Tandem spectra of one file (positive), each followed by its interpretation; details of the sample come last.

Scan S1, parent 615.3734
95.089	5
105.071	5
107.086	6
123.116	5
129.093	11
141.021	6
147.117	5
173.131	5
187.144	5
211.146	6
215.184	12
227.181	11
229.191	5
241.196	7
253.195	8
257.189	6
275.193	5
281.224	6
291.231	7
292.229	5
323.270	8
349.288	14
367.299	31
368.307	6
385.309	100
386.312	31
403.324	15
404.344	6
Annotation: Composition C32H55O11+; not identified further. This scan alone may not settle the call. Retention 285 s.

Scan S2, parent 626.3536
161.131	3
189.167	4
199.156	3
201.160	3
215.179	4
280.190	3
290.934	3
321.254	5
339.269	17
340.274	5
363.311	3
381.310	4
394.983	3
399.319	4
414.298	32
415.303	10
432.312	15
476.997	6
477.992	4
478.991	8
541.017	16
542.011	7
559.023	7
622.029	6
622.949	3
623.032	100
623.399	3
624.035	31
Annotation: Likely formula C32H51NO11 ([M+H]+, ion C32H52NO11+). Much of the strong signal is not assigned to this ion. Retention 290 s.

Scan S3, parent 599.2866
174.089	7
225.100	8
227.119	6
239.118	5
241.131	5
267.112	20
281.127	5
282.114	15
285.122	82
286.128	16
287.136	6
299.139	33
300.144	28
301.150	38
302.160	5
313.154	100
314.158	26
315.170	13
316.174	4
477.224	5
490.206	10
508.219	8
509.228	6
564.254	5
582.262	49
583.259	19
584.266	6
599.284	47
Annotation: Fragment formulas: 313.154 C18H21N2O3+, 285.122 C16H17N2O3+. Tentatively C=CC1=C(C)C(=Cc2[nH]c(Cc3[nH]c(C=C4NC(=O)C(C)=C4C=C)c(C)c3CCC(=O)O)c(CCC(=O)OC)c2C)NC1=O or a related isomer (C34H38N4O6, [M+H]+). Class: Tetrapyrroles and derivatives. Retention 304 s.
Possible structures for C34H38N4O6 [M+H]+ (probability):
C=CC1=C(C)C(=Cc2[nH]c(Cc3[nH]c(C=C4NC(=O)C(C)=C4C=C)c(C)c3CCC(=O)O)c(CCC(=O)OC)c2C)NC1=O (0.10)
C=CC1=C(C)C(=O)NC1=Cc1[nH]c(Cc2[nH]c(C=C3NC(=O)C(C)=C3C=C)c(C)c2CCC(=O)OC)c(CCC(=O)O)c1C (0.04)
other (0.86)

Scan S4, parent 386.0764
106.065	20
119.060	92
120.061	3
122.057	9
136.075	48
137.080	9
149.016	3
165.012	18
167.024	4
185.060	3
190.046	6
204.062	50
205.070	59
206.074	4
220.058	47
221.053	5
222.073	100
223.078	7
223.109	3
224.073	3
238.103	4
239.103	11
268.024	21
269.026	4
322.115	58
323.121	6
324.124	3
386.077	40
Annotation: Fragment formulas: 322.115 C16H15F3N3O+, 136.075 C8H10NO+, 119.060 C7H7N2+. [M+H]+ of C16H14F3N3O3S, probably Cc1c(OCC(F)(F)F)ccnc1CS(=O)(=O)c1nc2ccccc2[nH]1. Retention 264 s.
Possible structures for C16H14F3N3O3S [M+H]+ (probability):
Cc1c(OCC(F)(F)F)ccnc1CS(=O)(=O)c1nc2ccccc2[nH]1 (0.85)
Cc1c(OCC(F)(F)F)cc[n+]([O-])c1CS(=O)c1nc2ccccc2[nH]1 (0.06)
other (0.09)

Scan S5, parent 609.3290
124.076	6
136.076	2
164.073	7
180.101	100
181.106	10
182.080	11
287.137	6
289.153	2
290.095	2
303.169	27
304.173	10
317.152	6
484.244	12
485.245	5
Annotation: Main product ions: 317.152 C22H21O2+, 303.169 C17H23N2O3+, 287.137 C16H19N2O3+, 182.080 C9H12NO3+, 180.101 C10H14NO2+, 124.076 C7H10NO+. Likely formula C33H44N4O7 ([M+H]+, ion C33H45N4O7+). Retention 273 s.
Possible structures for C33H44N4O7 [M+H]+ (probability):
CCC1=C(C)C(Cc2[nH]c(Cc3[nH]c(CC4NC(=O)C(C)=C4CCO)c(C)c3CCC(=O)O)c(CCC(=O)O)c2C)NC1=O (0.30)
CC=C1C(=O)NC(Cc2[nH]c(Cc3[nH]c(=CC4NC(=O)C(C)C4CC)c(=CO)c3CCC(=O)O)c(CCC(=O)O)c2C)C1C (0.04)
CCC1C(=O)NC(Cc2[nH]c(Cc3[nH]c(C=C4NC(=O)C(C)C4CC)c(C)c3CCC(=O)O)c(CCC(=O)O)c2C)C1=CO (0.04)
other (0.62)

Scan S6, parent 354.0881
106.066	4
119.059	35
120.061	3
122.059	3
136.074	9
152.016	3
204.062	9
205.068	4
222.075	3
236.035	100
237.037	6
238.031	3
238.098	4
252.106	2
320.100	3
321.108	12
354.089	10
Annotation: Peaks explained: 236.035 C9H9F3NOS+, 119.059 C7H7N2+. [M+H]+ of C16H14F3N3OS, probably Cc1c(OCC(F)(F)F)ccnc1CSc1nc2ccccc2[nH]1. Retention 248 s.
Possible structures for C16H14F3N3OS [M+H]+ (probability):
Cc1c(OCC(F)(F)F)ccnc1CSc1nc2ccccc2[nH]1 (0.82)
other (0.18)

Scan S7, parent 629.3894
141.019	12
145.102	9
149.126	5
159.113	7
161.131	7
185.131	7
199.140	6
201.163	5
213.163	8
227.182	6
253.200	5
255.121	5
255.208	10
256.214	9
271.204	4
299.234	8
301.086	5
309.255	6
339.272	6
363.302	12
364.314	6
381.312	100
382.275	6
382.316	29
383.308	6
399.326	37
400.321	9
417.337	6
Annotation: Composition C33H57O11+; not identified further. This scan alone may not settle the call. Much of the strong signal is not assigned to this ion. Retention 296 s.

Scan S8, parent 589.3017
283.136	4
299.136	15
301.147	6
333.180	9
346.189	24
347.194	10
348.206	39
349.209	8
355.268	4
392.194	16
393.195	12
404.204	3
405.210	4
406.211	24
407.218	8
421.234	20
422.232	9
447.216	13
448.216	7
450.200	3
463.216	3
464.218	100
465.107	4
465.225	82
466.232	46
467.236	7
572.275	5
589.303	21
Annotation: Peaks explained: 466.232 C26H32N3O5+, 465.225 C28H33O6+, 464.218 C26H30N3O5+. Likely formula C33H40N4O6 ([M+H]+, ion C33H41N4O6+). Class: Tetrapyrroles and derivatives. Retention 278 s.
Possible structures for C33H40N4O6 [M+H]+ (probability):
CC=C1C(=CC2=NC(=Cc3[nH]c(CC4NC(=O)C(CC)=C4C)c(C)c3CCC(=O)O)C(CCC(=O)O)=C2C)NC(=O)C1C (in silico) (0.13)
other (0.87)

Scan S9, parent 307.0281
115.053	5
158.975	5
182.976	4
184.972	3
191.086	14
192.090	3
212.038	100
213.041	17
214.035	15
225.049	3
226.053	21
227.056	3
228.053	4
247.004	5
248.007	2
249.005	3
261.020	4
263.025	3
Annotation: Assigned ions: 191.086 C15H11+, 158.975 C7H5Cl2+, 115.053 C9H7+. Likely formula C16H12Cl2O2 ([M+H]+, ion C16H13Cl2O2+). Retention 290 s.

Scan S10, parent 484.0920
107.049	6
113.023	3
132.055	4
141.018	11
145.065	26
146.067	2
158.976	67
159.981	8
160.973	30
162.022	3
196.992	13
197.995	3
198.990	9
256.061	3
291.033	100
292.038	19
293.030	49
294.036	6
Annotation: Fragments with one fitting formula: 141.018 C6H5O4+, 107.049 C7H7O+. Retention 240 s.

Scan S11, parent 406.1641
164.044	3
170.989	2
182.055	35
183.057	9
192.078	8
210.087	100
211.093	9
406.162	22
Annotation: Fragment formulas: 210.087 C9H12N3O3+, 192.078 C8H15ClNO2+, 182.055 C7H8N3O3+. Best ion formula, uncertain: C19H25ClN5O3+. Retention 188 s.

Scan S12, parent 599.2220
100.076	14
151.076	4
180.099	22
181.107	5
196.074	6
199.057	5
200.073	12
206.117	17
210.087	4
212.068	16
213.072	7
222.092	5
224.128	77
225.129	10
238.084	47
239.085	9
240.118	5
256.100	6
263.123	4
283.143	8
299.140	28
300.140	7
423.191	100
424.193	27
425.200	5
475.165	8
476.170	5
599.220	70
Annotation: Fragments: 423.191 C24H27N2O5+, 224.128 C12H18NO3+. Tentatively COc1ccccc1OCCNCC(O)COc1cccc2[nH]c3c(OC4OC(C(=O)O)C(O)C(O)C4O)cccc3c12 or a related isomer (C30H34N2O11, [M+H]+). Retention 222 s.
Possible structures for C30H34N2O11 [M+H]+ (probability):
COc1ccccc1OCCNCC(O)COc1cccc2[nH]c3c(OC4OC(C(=O)O)C(O)C(O)C4O)cccc3c12 (0.11)
COc1ccccc1OCCNCC(O)COc1ccc(OC2OC(C(=O)O)C(O)C(O)C2O)c2[nH]c3ccccc3c12 (0.09)
COc1ccccc1OCCNCC(COc1cccc2[nH]c3c(O)cccc3c12)OC1OC(C(=O)O)C(O)C(O)C1O (in silico) (0.03)
other (0.77)

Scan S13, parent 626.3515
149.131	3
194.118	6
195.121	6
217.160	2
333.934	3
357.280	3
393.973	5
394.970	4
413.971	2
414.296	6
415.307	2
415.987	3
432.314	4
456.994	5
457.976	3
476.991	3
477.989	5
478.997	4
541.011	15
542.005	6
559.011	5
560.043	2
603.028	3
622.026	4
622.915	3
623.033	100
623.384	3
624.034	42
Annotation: Composition C32H52NO11+; not identified further. Much of the strong signal is not assigned to this ion. Retention 292 s.

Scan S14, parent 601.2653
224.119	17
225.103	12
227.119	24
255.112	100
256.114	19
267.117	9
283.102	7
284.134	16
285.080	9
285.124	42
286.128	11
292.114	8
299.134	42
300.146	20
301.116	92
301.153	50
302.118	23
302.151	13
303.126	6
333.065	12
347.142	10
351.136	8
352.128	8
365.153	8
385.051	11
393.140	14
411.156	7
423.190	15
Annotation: Best ion formula, uncertain: C33H37N4O7+. This scan alone may not settle the call. Retention 228 s.

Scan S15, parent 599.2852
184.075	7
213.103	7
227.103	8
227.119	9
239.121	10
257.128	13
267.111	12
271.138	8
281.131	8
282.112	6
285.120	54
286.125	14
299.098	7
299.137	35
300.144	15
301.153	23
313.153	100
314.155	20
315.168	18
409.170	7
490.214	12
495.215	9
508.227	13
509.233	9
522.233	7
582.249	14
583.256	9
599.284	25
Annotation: Fragment formulas: 313.153 C18H21N2O3+, 299.137 C17H19N2O3+. Tentatively C=CC1=C(C)C(=Cc2[nH]c(Cc3[nH]c(C=C4NC(=O)C(C)=C4C=C)c(C)c3CCC(=O)O)c(CCC(=O)OC)c2C)NC1=O or a related isomer (C34H38N4O6, [M+H]+). Retention 256 s.
Possible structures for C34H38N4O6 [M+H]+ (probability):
C=CC1=C(C)C(=Cc2[nH]c(Cc3[nH]c(C=C4NC(=O)C(C)=C4C=C)c(C)c3CCC(=O)O)c(CCC(=O)OC)c2C)NC1=O (0.06)
C=CC1=C(C)C(=O)NC1=Cc1[nH]c(Cc2[nH]c(C=C3NC(=O)C(C)=C3C=C)c(C)c2CCC(=O)OC)c(CCC(=O)O)c1C (0.04)
other (0.90)

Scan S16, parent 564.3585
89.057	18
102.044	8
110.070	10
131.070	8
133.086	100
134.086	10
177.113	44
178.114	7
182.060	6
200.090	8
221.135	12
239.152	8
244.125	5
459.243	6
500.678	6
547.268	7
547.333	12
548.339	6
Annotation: [M+NH4]+ of C24H50O13, probably dodecaethylene glycol, OCCOCCOCCOCCOCCOCCOCCOCCOCCOCCOCCOCCO. This scan alone may not settle the call. Retention 198 s.
Possible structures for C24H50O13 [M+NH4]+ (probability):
dodecaethylene glycol, OCCOCCOCCOCCOCCOCCOCCOCCOCCOCCOCCOCCO (0.73)
OCCOCCOCCOCCOCCOCCCCOCCOCCOCCOCCOCCOO (0.05)
COC(COCCOCCOCCOCCOCCOCCOCCOCCOCCOCCO)OC (0.04)
other (0.18)

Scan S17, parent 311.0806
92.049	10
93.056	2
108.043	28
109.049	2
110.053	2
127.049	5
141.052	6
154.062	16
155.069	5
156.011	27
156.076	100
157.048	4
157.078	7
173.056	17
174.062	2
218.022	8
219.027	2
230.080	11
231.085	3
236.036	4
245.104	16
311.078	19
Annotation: Fragments: 156.076 C6H10N3O2+, 156.011 C6H6NO2S+, 92.049 C6H6N+. [M+H]+ of C12H14N4O4S, probably Sulfadimethoxine, COc1cc(NS(=O)(=O)c2ccc(N)cc2)nc(OC)n1. Retention 227 s.
Possible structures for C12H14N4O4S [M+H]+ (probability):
Sulfadimethoxine, COc1cc(NS(=O)(=O)c2ccc(N)cc2)nc(OC)n1 (0.77)
sulphamoprine, COc1cc(OC)nc(NS(=O)(=O)c2ccc(N)cc2)n1 (0.09)
Sulfadoxine, COc1ncnc(NS(=O)(=O)c2ccc(N)cc2)c1OC (0.05)
other (0.09)

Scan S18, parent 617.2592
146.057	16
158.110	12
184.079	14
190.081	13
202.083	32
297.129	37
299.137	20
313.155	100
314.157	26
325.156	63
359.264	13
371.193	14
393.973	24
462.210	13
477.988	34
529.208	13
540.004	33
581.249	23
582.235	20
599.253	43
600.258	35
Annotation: Best ion formula, uncertain: C33H37N4O8+. This scan alone may not settle the call. Retention 315 s.

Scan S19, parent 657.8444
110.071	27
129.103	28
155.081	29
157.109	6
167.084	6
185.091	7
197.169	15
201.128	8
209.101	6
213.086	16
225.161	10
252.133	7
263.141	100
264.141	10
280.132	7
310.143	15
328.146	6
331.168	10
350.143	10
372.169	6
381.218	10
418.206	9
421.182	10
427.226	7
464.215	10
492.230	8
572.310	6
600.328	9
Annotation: Fragments with one fitting formula: 155.081 C7H11N2O2+, 110.071 C5H8N3+. Retention 222 s.

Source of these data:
Species: Homo sapiens
Acquired on: maXis
Material: plasma
Project: S aureus infection biomarkers
Keywords: GNPS, Metabolomics, plasma, human
Repository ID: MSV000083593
